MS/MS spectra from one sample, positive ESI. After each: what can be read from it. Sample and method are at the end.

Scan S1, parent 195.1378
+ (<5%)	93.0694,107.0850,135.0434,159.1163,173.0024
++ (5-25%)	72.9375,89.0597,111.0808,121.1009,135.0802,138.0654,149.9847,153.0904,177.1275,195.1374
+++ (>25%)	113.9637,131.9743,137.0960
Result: Ion formula C12H19O2+; adduct and structure open. Some main peaks are unassigned, so the spectrum may be mixed. It comes off at 640 s.

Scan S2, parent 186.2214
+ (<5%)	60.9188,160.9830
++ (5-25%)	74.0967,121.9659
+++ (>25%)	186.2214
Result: Ion formula C12H28N+; adduct and structure open. It comes off at 827 s.

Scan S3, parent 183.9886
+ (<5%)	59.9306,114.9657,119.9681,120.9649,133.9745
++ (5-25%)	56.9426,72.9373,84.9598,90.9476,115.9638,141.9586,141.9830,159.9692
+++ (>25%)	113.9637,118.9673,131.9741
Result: Likely inorganic or metal-containing ion. It comes off at 377 s.

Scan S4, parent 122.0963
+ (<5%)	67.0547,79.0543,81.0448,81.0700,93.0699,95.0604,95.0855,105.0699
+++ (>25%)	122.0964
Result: Ion formula C8H12N+; adduct and structure open. It comes off at 818 s.
Fragment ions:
  m/z 122.0964 precursor
  m/z 105.0699 C8H9+ (NH3 lost)
  m/z 95.0855 C7H11+ (HCN lost)
  m/z 93.0699 C7H9+ (CH3N lost)
  m/z 81.0700 C6H9+ (C2H3N lost)
  m/z 79.0543 C6H7+ (C2H5N lost)
  m/z 67.0547 C5H7+ (C3H5N lost)

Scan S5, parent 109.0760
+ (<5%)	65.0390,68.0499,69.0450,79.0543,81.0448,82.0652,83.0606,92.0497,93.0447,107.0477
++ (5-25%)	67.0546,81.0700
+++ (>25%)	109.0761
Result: Ion formula C6H9N2+; adduct and structure open. It comes off at 788 s.
Fragment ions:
  m/z 109.0761 precursor
  m/z 93.0447 C5H5N2+ (CH4 lost)
  m/z 92.0497 C6H6N+ (NH3 lost)
  m/z 83.0606 C4H7N2+ (C2H2 lost)
  m/z 82.0652 C5H8N+ (HCN lost)
  m/z 81.0448 C4H5N2+ (C2H4 lost)
  m/z 69.0450 C3H5N2+ (C3H4 lost)
  m/z 68.0499 C4H6N+ (C2H3N lost)
  m/z 67.0546 C5H7+ (CH2N2 lost)
  m/z 65.0390 C5H5+ (CH4N2 lost)

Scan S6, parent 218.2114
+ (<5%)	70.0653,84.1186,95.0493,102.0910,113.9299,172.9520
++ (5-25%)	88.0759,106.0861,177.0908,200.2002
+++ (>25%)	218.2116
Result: Ion formula C12H28NO2+; adduct and structure open. It comes off at 606 s.
Fragment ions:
  m/z 218.2116 precursor
  m/z 200.2002 C12H26NO+ (H2O lost)

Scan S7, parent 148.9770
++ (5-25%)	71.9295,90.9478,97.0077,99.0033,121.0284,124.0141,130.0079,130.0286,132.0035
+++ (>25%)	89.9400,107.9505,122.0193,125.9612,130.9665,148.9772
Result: Likely inorganic or metal-containing ion. It comes off at 523 s.

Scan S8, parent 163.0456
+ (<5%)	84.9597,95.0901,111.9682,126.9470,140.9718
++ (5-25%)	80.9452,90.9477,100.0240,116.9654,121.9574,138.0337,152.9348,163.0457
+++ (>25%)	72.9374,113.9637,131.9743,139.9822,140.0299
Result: Likely inorganic or metal-containing ion. It comes off at 395 s.

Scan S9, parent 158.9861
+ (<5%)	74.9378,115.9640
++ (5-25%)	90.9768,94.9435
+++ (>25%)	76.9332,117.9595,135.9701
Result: Likely inorganic or metal-containing ion. It comes off at 365 s.

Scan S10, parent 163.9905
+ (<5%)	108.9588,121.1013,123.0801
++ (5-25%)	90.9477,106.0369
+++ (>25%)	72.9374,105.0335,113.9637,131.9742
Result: Likely inorganic or metal-containing ion. It comes off at 634 s.

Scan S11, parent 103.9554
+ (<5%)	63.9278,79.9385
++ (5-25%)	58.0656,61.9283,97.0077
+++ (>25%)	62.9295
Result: Likely inorganic or metal-containing ion. It comes off at 365 s.

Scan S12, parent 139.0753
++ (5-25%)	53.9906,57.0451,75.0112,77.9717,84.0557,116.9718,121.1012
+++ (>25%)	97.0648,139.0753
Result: Tentatively 3-Acetyl-2,5-dimethylfuran, CC(=O)c1cc(C)oc1C (C8H10O2, [M+H]+). It comes off at 750 s.

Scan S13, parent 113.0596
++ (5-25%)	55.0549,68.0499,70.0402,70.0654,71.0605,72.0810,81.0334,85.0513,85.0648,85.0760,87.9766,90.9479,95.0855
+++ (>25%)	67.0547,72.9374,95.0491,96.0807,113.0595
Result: Neutral losses: H2O to 95.0491, CO to 85.0648, CH4O to 81.0334, CH2O2 to 67.0547. Low-mass fragments fit 95.0491 C6H7O+, 85.0648 C5H9O+, 81.0334 C5H5O+, 71.0605 C3H7N2+, 70.0402 C2H4N3+, 68.0499 C4H6N+, 67.0547 C5H7+, 55.0549 C4H7+. No confident formula. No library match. It comes off at 643 s.

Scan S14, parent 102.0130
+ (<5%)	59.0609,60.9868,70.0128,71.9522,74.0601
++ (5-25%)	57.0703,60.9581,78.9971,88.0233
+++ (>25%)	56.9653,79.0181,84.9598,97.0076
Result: Likely inorganic or metal-containing ion. It comes off at 405 s.

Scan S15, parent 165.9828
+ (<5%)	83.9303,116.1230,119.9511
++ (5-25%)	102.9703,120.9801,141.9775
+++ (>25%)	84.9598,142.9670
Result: Likely inorganic or metal-containing ion. It comes off at 420 s.

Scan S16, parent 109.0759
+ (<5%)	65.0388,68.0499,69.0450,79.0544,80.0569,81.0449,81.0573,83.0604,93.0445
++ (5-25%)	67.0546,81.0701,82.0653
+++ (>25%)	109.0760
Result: Ion formula C6H9N2+; adduct and structure open. It comes off at 819 s.
Fragment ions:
  m/z 109.0760 precursor
  m/z 93.0445 C5H5N2+ (CH4 lost)
  m/z 83.0604 C4H7N2+ (C2H2 lost)
  m/z 82.0653 C5H8N+ (HCN lost)
  m/z 81.0449 C4H5N2+ (C2H4 lost)
  m/z 69.0450 C3H5N2+ (C3H4 lost)
  m/z 68.0499 C4H6N+ (C2H3N lost)
  m/z 67.0546 C5H7+ (CH2N2 lost)
  m/z 65.0388 C5H5+ (CH4N2 lost)

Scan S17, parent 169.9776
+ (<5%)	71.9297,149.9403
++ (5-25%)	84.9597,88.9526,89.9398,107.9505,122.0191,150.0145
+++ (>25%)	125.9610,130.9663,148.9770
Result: Likely inorganic or metal-containing ion. It comes off at 573 s.

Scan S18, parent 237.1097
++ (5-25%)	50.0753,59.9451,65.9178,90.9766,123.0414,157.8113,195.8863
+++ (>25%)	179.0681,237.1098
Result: Ion formula probably C11H18NaO4+. It comes off at 359 s.
Fragment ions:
  m/z 237.1098 precursor
  m/z 179.0681 C8H12NaO3+ (C3H6O lost)
  m/z 123.0414 C5H8NaO2+

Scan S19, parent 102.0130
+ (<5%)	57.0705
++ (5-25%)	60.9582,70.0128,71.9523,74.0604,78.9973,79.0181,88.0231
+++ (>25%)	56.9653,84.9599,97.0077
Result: Likely inorganic or metal-containing ion. It comes off at 453 s.

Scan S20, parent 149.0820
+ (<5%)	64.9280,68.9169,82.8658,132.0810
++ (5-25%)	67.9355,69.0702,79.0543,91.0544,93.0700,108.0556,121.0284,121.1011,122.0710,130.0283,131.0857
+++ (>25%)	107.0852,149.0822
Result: Ion formula probably C7H9N4+. It comes off at 634 s.

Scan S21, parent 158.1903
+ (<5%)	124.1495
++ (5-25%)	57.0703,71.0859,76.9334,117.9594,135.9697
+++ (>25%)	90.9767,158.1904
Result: Ion formula probably C10H24N+. It comes off at 609 s.

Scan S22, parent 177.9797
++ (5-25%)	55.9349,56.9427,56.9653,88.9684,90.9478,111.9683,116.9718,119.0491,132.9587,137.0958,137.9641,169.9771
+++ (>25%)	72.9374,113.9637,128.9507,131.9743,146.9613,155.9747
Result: Likely inorganic or metal-containing ion. It comes off at 373 s.

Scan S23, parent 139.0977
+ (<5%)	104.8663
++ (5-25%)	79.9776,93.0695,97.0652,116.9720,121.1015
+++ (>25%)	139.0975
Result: Ion formula probably C6H11N4+. It comes off at 780 s.

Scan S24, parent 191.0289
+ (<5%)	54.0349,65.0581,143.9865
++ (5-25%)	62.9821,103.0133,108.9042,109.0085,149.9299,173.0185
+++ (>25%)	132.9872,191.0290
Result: Likely inorganic or metal-containing ion. It comes off at 824 s.

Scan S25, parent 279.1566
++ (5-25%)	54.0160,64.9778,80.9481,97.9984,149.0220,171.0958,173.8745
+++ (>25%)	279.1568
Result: Ion formula probably C14H24NaO4+. A better scan would help confirm this. It comes off at 600 s.

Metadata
Acquired on: Q Exactive
Run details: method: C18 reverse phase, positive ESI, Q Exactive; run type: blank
Dataset: SD Zoo - Rhino fecal samples 2019
